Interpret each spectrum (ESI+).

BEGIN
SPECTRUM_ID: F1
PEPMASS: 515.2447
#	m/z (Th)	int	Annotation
1	97.0641	64	C6H9O+
2	99.0428	40
3	111.0784	23
4	113.0583	31
5	115.0741	18
6	121.0996	24
7	123.0405	49
8	123.0796	100
9	123.1155	24	C9H15+
10	124.0860	69	C6H10N3+
11	125.0933	29
12	135.0799	21	C9H11O+
13	137.0562	22
14	137.0945	40
15	139.0744	47
16	169.0836	31
17	179.1085	28
18	181.0827	31
19	183.0988	19
20	195.0983	33
21	197.0795	45
22	209.0774	29
23	211.0912	17
24	237.1096	28
25	251.1244	20
26	255.1196	35
27	267.1234	22
28	295.1493	20
END
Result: Ion formula probably C21H35N6O9+. This spectrum alone may not be enough to confirm it. RT = 10.8 min

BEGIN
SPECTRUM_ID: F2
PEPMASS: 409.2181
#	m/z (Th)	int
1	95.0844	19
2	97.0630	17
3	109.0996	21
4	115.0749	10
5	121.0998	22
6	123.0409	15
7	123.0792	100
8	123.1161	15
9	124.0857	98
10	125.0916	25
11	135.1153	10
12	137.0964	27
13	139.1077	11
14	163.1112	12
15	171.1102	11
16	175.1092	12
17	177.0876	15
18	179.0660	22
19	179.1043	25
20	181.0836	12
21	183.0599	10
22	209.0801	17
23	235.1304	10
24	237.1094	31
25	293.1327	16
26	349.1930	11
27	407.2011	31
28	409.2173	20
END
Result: Tentative formulas, best first: C20H34NaO7+, score 0.10. RT = 10.9 min

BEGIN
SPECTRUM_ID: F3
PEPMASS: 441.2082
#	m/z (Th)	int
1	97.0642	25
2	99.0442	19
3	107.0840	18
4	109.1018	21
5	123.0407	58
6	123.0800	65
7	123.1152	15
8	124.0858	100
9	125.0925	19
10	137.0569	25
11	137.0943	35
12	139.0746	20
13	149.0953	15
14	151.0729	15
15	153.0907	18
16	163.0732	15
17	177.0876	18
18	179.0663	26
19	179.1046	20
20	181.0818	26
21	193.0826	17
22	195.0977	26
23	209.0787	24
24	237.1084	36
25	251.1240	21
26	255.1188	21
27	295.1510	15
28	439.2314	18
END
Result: Tentative formulas, best first: C20H34NaO9+, score 0.11. Low-mass fragments fit 109.1018 C8H13+. RT = 10.7 min

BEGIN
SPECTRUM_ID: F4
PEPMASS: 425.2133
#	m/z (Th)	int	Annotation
1	95.0844	13
2	99.0427	10
3	101.0588	12	C5H9O2+
4	109.1002	37
5	113.0585	16
6	121.0991	21
7	123.0422	28
8	123.0792	74
9	123.1149	13
10	124.0857	100
11	125.0964	15	C8H13O+
12	135.1145	10
13	137.0957	45
14	139.0745	17
15	151.0756	10	C9H11O2+
16	151.1093	11	C8H16NaO+
17	153.0520	12	C6H10NaO3+
18	179.1050	17
19	181.0836	17
20	193.0812	12
21	195.0991	22
22	217.1180	14	C12H18NaO2+
23	223.0924	18
24	235.1271	16
25	237.1082	37
26	295.1521	15
27	365.1884	13
28	423.1971	13
END
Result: Ion formula probably C20H34NaO8+. This spectrum alone may not be enough to confirm it. RT = 11.2 min

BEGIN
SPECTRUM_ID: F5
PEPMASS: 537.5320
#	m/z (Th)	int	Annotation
1	95.0853	2
2	99.0431	2
3	109.1000	2
4	111.0792	3
5	115.0738	3
6	123.0780	4
7	124.0860	4
8	137.0950	4
9	193.0831	2
10	281.2925	13	C18H37N2+
11	282.2780	100	C18H36NO+
12	283.2820	21
13	284.2872	3
14	299.3035	19	C18H39N2O+
15	300.3063	5
16	537.5320	3	C34H69N2O2+ (precursor)
END
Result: [M+H]+ of C34H68N2O2; a weak lead is N-[2-(hexadecanoylamino)ethyl]hexadecanamide, CCCCCCCCCCCCCCCC(=O)NCCNC(=O)CCCCCCCCCCCCCCC or something close to it. Class: Fatty Acyls. RT = 11.4 min.
Structure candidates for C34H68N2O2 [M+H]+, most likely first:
  N-[2-(hexadecanoylamino)ethyl]hexadecanamide, CCCCCCCCCCCCCCCC(=O)NCCNC(=O)CCCCCCCCCCCCCCC: 0.66
  not listed: 0.34

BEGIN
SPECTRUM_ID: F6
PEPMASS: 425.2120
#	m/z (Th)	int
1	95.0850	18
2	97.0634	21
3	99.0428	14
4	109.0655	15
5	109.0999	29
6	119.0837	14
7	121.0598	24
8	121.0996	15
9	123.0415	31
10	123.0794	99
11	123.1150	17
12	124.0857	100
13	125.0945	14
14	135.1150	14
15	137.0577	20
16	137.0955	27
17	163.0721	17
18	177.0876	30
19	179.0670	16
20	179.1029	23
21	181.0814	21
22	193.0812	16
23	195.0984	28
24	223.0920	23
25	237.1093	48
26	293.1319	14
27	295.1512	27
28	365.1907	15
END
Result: Neutral losses: C2H4O2 to 365.1907. RT = 10.7 min

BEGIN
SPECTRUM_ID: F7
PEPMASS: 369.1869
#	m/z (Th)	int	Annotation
1	97.0629	12	C4H10NaO+
2	107.0854	15	C8H11+
3	109.0992	26
4	111.0800	11	C7H11O+
5	119.0847	17
6	121.1000	32
7	123.0406	31
8	123.0794	100
9	124.0856	13
10	133.0997	15
11	135.0766	11	C7H12NaO+
12	137.0584	14
13	137.0949	35
14	137.1326	11	C10H17+
15	149.0935	12	C8H14NaO+
16	149.1331	16	C11H17+
17	151.1085	12	C8H16NaO+
18	153.0882	12	C7H14NaO2+
19	163.1111	16	C11H15O+
20	179.0679	24
21	179.1051	12
22	181.0822	22
23	183.0625	19
24	209.0752	34
25	237.1084	58
26	255.1195	12
27	309.1646	11	C15H26NaO5+
28	369.1828	13
END
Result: Ion formula probably C17H30NaO7+. A better scan would help confirm this. RT = 10.9 min

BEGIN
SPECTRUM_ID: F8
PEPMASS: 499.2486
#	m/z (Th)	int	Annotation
1	95.0839	25
2	97.0637	46
3	101.0593	23	C5H9O2+
4	109.1007	36	C8H13+
5	111.0788	33
6	121.0993	41
7	123.0406	67
8	123.0792	100
9	123.1161	25
10	124.0857	80
11	137.0567	36
12	137.0941	47
13	139.0740	31
14	169.0841	24	C7H14NaO3+
15	177.0860	24
16	179.0674	23
17	179.1032	28
18	181.0826	39
19	183.0597	23
20	195.0973	52
21	209.0757	24
22	235.1282	23
23	237.1066	57
24	251.1236	25
25	253.1018	28
26	255.1187	40
27	267.1176	23
28	499.2478	24	C23H40NaO10+ (precursor)
END
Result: Ion formula probably C23H40NaO10+. RT = 10.7 min

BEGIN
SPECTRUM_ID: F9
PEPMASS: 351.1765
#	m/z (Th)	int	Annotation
1	83.0842	14	C6H11+
2	95.0850	13	C7H11+
3	97.0638	14
4	107.0841	30
5	109.0994	14
6	119.0843	16
7	121.1010	20
8	123.0415	19
9	123.0786	100
10	123.1158	14
11	124.0870	23
12	137.0934	25
13	139.0729	12
14	163.1106	13
15	165.0893	19
16	179.0650	14
17	181.0845	16
18	193.0848	15
19	221.1136	18	C11H18NaO3+
20	235.0920	74	C11H16NaO4+
21	236.0938	14
22	237.1109	18
23	291.1537	15	C15H24NaO4+
24	293.1353	53
25	295.1501	15
26	349.1636	17
27	349.1922	35
28	351.1751	23	C17H28NaO6+ (precursor)
END
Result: Ion formula probably C17H28NaO6+. A better scan would help confirm this. RT = 10.8 min

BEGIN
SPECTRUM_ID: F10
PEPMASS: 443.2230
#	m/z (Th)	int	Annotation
1	97.0639	34
2	99.0442	29	C5H7O2+
3	109.0632	22
4	109.1002	23
5	111.0808	16	C7H11O+
6	113.0588	15
7	115.0743	21	C6H11O2+
8	121.1000	17
9	123.0404	44
10	123.0798	100
11	124.0851	79
12	125.0932	13	C6H14NaO+
13	137.0585	17
14	137.0938	41
15	139.0737	28
16	149.0937	14	C8H14NaO+
17	151.0738	15
18	169.0860	24	C9H13O3+
19	177.0870	13
20	179.1055	32
21	181.0825	19
22	183.0620	22
23	193.0823	13
24	195.0987	16
25	197.0761	23
26	209.0752	15
27	237.1080	38
28	255.1186	29
END
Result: Ion formula probably C20H36NaO9+. A better scan would help confirm this. RT = 10.7 min

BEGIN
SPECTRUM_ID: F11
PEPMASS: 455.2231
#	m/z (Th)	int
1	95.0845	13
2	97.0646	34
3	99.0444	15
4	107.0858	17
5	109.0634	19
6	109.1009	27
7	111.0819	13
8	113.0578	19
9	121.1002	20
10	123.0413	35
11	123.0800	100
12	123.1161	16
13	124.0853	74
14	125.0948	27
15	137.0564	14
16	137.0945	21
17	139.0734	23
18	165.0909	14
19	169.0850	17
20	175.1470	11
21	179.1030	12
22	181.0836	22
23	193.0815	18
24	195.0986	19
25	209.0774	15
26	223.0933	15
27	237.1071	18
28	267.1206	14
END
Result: Low-mass fragments fit 111.0819 C7H11O+, 107.0858 C8H11+. RT = 11.1 min

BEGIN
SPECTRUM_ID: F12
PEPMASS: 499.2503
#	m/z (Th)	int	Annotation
1	97.0654	27	C6H9O+
2	109.0642	23	C7H9O+
3	109.1010	16	C8H13+
4	111.0787	17	C5H12NaO+
5	113.0611	21	C6H9O2+
6	121.0993	17
7	123.0418	35
8	123.0787	49
9	124.0861	100
10	125.0927	18	C6H14NaO+
11	137.0564	22
12	137.0961	26
13	139.0739	28
14	153.0883	15	C7H14NaO2+
15	155.1063	13	C9H15O2+
16	165.0886	17	C8H14NaO2+
17	169.0836	17	C7H14NaO3+
18	179.1046	22
19	181.0795	17
20	195.0968	25
21	197.0783	13
22	223.0922	14
23	235.1291	19
24	237.1092	24
25	251.1225	32
26	253.1024	16
27	255.1158	28
28	309.1637	14
END
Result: Ion formula probably C23H40NaO10+. RT = 11.2 min

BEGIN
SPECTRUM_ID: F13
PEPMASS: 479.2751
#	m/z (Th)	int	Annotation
1	95.0856	16	C7H11+
2	97.0647	16	C6H9O+
3	109.0643	22	C7H9O+
4	109.1009	16	C8H13+
5	115.0736	16
6	121.1001	31
7	123.0412	38
8	123.0792	73
9	123.1147	36
10	124.0858	65
11	137.0940	28
12	153.0515	19	C3H9N2O5+
13	169.0847	16	C9H13O3+
14	177.0889	16
15	179.0664	17
16	179.1020	21
17	181.0831	40
18	195.0980	16
19	209.0773	22
20	224.1192	43
21	225.1255	26
22	237.1059	30
23	251.1214	17
24	254.1529	22	C17H20NO+
25	421.2048	19
26	477.2822	17
27	477.3333	17
28	479.2778	100	C25H39N2O7+ (precursor)
END
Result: Ion formula probably C25H39N2O7+. This spectrum alone may not be enough to confirm it. RT = 10.7 min

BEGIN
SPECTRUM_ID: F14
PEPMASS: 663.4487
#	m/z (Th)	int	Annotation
1	97.0638	7	C6H9O+
2	99.0423	4
3	109.0999	6	C8H13+
4	115.0750	6
5	123.0404	8
6	123.0793	11
7	124.0842	8
8	137.0556	5
9	139.0729	5
10	141.0884	4
11	169.0862	5
12	193.0845	5
13	197.0752	4
14	237.1066	5
15	329.1548	7
16	383.1385	10	C22H24O4P+
17	439.2032	25	C26H32O4P+
18	440.2054	10
19	495.2630	100	C30H40O4P+
20	496.2666	48
21	497.2686	6
22	551.3254	83	C34H48O4P+
23	552.3281	32
24	553.3302	6
25	607.3867	41	C38H56O4P+
26	608.3911	19
27	609.3966	4
28	663.4512	13	C42H64O4P+ (precursor)
END
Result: [M+H]+ of C42H63O4P, probably Tris(2,4-di-tert-butylphenyl)phosphate, CC(C)(C)c1ccc(OP(=O)(Oc2ccc(C(C)(C)C)cc2C(C)(C)C)Oc2ccc(C(C)(C)C)cc2C(C)(C)C)c(C(C)(C)C)c1. RT = 11.2 min.
Structure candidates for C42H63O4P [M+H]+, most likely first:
  Tris(2,4-di-tert-butylphenyl)phosphate, CC(C)(C)c1ccc(OP(=O)(Oc2ccc(C(C)(C)C)cc2C(C)(C)C)Oc2ccc(C(C)(C)C)cc2C(C)(C)C)c(C(C)(C)C)c1: 0.81
  not listed: 0.19

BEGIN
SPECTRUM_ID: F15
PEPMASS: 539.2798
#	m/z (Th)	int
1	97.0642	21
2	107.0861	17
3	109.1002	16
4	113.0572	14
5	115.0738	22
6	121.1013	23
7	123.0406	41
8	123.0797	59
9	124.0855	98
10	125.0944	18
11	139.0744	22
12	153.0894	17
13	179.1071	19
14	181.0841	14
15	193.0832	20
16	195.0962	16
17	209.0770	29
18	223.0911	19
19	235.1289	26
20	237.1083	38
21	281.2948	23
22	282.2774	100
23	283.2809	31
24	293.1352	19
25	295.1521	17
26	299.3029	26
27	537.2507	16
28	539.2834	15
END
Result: Low-mass fragments fit 107.0861 C8H11+. RT = 11.1 min

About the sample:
Sample origin: Homo sapiens
Mass spectrometer: maXis
Material: feces (swab extract)
Extract: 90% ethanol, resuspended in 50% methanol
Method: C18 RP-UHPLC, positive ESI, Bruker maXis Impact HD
Project: feeding study
Accession: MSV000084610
